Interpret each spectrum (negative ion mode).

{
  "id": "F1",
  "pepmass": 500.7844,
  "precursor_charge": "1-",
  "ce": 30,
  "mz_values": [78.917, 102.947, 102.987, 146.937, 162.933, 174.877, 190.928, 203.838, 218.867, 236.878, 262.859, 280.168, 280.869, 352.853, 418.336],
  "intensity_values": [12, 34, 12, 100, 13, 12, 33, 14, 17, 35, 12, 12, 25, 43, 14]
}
Reads as inorganic or metal-containing ion. Observed at 57.8 min.

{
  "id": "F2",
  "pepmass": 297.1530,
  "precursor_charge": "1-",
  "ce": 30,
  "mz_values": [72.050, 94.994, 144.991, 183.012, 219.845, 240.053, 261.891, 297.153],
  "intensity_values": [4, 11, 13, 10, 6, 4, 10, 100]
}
Best ion formula, uncertain: C16H25O3S-. Observed at 58.0 min.

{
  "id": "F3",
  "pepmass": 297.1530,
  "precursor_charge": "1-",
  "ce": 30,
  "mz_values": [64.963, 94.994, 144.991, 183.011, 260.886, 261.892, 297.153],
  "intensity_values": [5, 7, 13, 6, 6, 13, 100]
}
Best ion formula, uncertain: C16H25O3S-. Observed at 58.6 min.

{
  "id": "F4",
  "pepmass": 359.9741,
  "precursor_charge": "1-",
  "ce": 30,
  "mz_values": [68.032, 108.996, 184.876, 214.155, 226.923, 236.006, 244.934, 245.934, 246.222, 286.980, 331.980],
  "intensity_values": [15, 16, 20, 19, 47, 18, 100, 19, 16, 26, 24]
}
Reads as inorganic or metal-containing ion. Observed at 59.1 min.

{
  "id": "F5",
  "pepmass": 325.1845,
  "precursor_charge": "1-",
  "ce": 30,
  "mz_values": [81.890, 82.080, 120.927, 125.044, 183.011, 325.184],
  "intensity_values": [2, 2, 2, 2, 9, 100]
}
Best ion formula, uncertain: C18H29O3S-. Observed at 59.1 min.

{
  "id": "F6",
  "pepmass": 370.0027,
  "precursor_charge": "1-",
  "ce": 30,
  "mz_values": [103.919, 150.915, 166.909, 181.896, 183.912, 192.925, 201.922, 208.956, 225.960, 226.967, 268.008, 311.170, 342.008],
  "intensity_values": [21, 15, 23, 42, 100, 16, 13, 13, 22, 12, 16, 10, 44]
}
Reads as inorganic or metal-containing ion. Observed at 59.4 min.

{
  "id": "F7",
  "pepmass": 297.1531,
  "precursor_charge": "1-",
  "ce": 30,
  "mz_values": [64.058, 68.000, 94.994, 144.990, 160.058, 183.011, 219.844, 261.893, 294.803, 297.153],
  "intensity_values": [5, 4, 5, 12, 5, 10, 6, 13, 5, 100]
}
Best ion formula, uncertain: C16H25O3S-. Observed at 59.4 min.

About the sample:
Species named by the depositors: Reticulitermes speratus
MS platform: Q Exactive
Sample metadata: organism: Reticulitermes speratus; isolate: QF_MT552; tissue: Queen food
Repository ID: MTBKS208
